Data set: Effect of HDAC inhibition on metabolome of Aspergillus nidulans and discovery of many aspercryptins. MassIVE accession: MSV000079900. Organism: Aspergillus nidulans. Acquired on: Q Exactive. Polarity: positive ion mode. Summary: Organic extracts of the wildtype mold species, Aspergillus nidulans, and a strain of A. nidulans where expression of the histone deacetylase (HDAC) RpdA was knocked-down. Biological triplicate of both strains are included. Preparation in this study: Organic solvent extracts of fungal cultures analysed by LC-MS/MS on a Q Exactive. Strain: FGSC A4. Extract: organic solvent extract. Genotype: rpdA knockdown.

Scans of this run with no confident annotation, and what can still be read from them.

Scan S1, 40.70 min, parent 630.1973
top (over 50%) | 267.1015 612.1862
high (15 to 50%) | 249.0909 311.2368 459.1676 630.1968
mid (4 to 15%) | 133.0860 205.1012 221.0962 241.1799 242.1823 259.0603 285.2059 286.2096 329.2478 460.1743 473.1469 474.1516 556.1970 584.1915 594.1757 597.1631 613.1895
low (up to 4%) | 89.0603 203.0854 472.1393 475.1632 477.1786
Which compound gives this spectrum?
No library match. Tentative formulas, best first: C34H32NO11+ (88% of fragment height). The first would be C34H31NO11 as [M+H]+. If C34H32NO11+: fragments: 612.1862 C34H30NO10+, 594.1757 C34H28NO9+, 584.1915 C33H30NO9+, 556.1970 C32H30NO8+, 473.1469 C24H25O10+, 459.1676 C24H27O9+, 267.1015 C17H15O3+, 259.0603 C14H11O5+, 249.0909 C17H13O2+, 221.0962 C16H13O+, 205.1012 C16H13+, 133.0860 C6H13O3+. Neutral losses: H2O to 612.1862, 2 H2O to 594.1757, CH2O2 to 584.1915.

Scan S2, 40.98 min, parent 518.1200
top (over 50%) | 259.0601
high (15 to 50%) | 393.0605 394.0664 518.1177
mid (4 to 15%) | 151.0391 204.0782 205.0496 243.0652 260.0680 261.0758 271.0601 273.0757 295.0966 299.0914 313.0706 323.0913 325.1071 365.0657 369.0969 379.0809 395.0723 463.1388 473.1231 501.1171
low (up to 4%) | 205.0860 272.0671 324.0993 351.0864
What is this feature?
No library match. Tentative formulas, best first: C26H20N3O9+ (91% of fragment height).

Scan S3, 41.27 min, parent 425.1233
top (over 50%) | 365.1019 [C21H17O6+ (C2H4O2 lost)] 393.0968 [C22H17O7+ (CH4O lost)] 407.0761
high (15 to 50%) | 101.0714 167.0703 [C9H11O3+] 202.2167 227.0703 [C14H11O3+] 255.0651 [C15H11O4+] 256.0730 [C15H12O4+•] 257.0808 [C15H13O4+] 259.0601 [C14H11O5+] 260.0680 [C14H12O5+•] 271.0601 [C15H11O5+] 287.0550 [C15H11O6+] 287.0912 [C16H15O5+] 288.0626 [C15H12O6+•] 301.0341 [C15H9O7+] 320.0133 347.0914 [C21H15O5+ (C2H6O3 lost)] 375.0862 [C22H15O6+ (CH6O2 lost)] 407.1125 [C23H19O7+ (H2O lost)] 425.1228 [C23H21O8+ (precursor)]
mid (4 to 15%) | 123.0443 [C7H7O2+] 149.1326 151.0390 [C8H7O3+] 272.0681 [C15H12O5+•] 273.0756 [C15H13O5+] 379.1174 [C22H19O6+ (CH2O2 lost)]
Annotation?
C23H21O8+; most likely C23H20O8 as [M+H]+. No structure assigned. Confidence 0.84.

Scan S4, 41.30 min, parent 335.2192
top (over 50%) | 335.2192 [C18H32NaO4+ (precursor)]
mid (4 to 15%) | 255.1954 [C15H27O3+ (C3H5NaO lost)] 288.2037 299.2005 316.1991 317.2095 [C18H30NaO3+ (H2O lost)]
low (up to 4%) | 59.0612 60.0816 89.0602 95.0859 [C7H11+] 109.1014 [C8H13+] 121.0651 [C8H9O+] 123.1171 [C9H15+] 124.1203 149.0233 165.0909 [C10H13O2+] 171.1169 [C13H15+] 175.1483 [C13H19+] 229.1796 [C13H25O3+] 253.1954 256.1985 271.2059 274.1881 281.1898 300.2036 303.0220 317.1199 318.2128
Identity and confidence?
Best ion formula, uncertain: C18H32NaO4+. Confidence 0.63.

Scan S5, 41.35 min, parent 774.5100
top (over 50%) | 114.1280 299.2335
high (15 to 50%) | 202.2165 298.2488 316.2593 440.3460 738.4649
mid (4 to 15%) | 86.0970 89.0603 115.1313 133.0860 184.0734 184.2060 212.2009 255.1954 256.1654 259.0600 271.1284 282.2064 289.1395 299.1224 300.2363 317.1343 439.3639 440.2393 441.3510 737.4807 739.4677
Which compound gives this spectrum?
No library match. Formula: undetermined. By mass alone: 114.1280 C7H16N+, 89.0603 C4H9O2+, 86.0970 C5H12N+.

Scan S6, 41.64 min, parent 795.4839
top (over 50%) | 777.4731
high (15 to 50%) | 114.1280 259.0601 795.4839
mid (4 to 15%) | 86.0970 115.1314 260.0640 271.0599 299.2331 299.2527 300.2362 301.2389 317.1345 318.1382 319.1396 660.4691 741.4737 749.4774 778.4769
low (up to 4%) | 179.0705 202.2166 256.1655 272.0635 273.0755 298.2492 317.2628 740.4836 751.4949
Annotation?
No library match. Formula: undetermined. Neutral losses: H2O to 777.4731. By mass alone: 114.1280 C7H16N+, 86.0970 C5H12N+.

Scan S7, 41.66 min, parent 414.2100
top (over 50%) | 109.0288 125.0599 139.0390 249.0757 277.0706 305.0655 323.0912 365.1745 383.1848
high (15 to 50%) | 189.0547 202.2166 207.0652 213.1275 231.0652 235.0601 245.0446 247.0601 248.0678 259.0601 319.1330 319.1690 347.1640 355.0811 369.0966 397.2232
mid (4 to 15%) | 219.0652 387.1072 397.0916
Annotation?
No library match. Formula: undetermined. By mass alone: 109.0288 C6H5O2+.

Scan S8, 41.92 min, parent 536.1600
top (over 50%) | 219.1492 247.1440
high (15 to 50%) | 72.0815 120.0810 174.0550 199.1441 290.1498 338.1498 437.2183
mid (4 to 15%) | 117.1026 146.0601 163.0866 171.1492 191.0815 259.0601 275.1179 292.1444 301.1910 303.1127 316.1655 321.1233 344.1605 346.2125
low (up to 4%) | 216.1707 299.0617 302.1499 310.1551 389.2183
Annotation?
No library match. Formula: undetermined. By mass alone: 120.0810 C8H10N+, 117.1026 C5H13N2O+, 72.0815 C4H10N+. Possible markers: 120.0810 (phenylalanine immonium).

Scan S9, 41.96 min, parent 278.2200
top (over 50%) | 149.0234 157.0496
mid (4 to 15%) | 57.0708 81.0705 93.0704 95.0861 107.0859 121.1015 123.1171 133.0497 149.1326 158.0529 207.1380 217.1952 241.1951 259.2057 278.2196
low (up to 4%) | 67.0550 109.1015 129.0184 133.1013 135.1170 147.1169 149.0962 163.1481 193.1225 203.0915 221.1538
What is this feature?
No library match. Formula: undetermined. By mass alone: 81.0705 C6H9+, 57.0708 C4H9+.

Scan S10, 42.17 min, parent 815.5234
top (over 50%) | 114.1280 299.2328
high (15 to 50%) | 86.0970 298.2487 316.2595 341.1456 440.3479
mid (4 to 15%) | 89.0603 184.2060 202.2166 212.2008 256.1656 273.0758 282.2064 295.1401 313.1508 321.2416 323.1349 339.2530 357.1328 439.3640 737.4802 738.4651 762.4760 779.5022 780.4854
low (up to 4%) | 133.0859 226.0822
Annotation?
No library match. Formula: undetermined. Neutral losses: H2O + NH3 to 780.4854, C6H6 to 737.4802. By mass alone: 114.1280 C7H16N+, 89.0603 C4H9O2+, 86.0970 C5H12N+.

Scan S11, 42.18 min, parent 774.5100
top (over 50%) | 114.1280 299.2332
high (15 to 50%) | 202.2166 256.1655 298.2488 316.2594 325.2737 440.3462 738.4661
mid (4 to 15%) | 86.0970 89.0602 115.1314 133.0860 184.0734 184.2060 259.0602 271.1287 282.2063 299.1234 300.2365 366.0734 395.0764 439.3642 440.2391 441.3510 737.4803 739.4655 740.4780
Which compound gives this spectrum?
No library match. Formula: undetermined. By mass alone: 114.1280 C7H16N+, 89.0602 C4H9O2+, 86.0970 C5H12N+.

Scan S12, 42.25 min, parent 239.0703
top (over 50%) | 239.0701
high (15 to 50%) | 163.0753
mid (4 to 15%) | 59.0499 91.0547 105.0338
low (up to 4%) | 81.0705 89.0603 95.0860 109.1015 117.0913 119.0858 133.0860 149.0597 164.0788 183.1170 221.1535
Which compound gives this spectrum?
The ion is C15H11O3+.

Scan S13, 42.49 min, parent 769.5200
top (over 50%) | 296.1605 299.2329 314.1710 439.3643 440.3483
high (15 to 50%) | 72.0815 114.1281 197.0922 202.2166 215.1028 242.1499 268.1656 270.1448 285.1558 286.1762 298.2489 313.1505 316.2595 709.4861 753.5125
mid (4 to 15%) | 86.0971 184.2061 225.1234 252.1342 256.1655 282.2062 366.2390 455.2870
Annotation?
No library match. Formula: undetermined. By mass alone: 114.1281 C7H16N+, 86.0971 C5H12N+, 72.0815 C4H10N+.

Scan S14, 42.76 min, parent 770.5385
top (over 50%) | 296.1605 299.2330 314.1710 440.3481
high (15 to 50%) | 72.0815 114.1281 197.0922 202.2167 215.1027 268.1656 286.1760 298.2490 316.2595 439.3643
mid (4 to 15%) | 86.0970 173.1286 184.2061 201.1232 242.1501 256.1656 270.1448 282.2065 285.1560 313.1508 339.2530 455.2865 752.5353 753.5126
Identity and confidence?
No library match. Formula: undetermined. Neutral losses: NH3 to 753.5126. By mass alone: 114.1281 C7H16N+, 72.0815 C4H10N+.

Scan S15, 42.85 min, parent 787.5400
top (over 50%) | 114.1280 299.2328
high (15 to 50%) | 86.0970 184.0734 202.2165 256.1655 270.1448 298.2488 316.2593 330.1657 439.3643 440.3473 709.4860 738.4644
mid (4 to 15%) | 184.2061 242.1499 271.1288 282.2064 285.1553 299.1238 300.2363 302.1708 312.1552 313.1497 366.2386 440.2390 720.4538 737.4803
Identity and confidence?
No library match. Formula: undetermined. By mass alone: 114.1280 C7H16N+, 86.0970 C5H12N+.

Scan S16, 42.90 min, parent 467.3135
top (over 50%) | 467.3137 [C28H44NaO4+ (precursor)]
high (15 to 50%) | 255.1954 [C15H27O3+] 383.2193 [C22H32NaO4+ (C6H12 lost)]
mid (4 to 15%) | 165.0548 [C9H9O3+] 192.0655 256.1989 299.2217 325.2736 431.3006
low (up to 4%) | 89.0603 109.1017 [C8H13+] 133.0860 147.1169 [C11H15+] 149.1326 [C11H17+] 163.1482 [C12H19+] 191.1433 [C13H19O+] 245.1386 269.0811 273.0760 300.2247 307.2636 [C20H35O2+] 326.2772 343.2478 355.2249 [C21H32NaO3+] 387.2747 389.1021 432.3028 451.1023
Which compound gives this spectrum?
Best ion formula, uncertain: C28H44NaO4+. Confidence 0.51.

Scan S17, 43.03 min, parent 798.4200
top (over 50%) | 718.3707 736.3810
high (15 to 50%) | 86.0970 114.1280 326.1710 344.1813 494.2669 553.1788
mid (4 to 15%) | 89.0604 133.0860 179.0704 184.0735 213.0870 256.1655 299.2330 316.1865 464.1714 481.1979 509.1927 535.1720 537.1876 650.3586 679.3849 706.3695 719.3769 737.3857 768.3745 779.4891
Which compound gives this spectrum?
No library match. Formula: undetermined. By mass alone: 114.1280 C7H16N+, 89.0604 C4H9O2+, 86.0970 C5H12N+.

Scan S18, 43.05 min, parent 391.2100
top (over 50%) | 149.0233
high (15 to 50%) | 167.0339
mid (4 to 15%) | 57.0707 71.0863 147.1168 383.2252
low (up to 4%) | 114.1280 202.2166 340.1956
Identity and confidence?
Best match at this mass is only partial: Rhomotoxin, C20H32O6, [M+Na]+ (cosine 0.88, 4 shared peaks). Formula: undetermined. By mass alone: 147.1168 C11H15+, 71.0863 C5H11+.

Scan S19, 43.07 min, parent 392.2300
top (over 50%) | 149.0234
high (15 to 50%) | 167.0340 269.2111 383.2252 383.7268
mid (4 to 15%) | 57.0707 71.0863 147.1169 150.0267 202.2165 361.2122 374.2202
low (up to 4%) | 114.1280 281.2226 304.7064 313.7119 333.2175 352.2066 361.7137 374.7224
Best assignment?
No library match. Formula: undetermined. By mass alone: 147.1169 C11H15+, 71.0863 C5H11+, 57.0707 C4H9+.
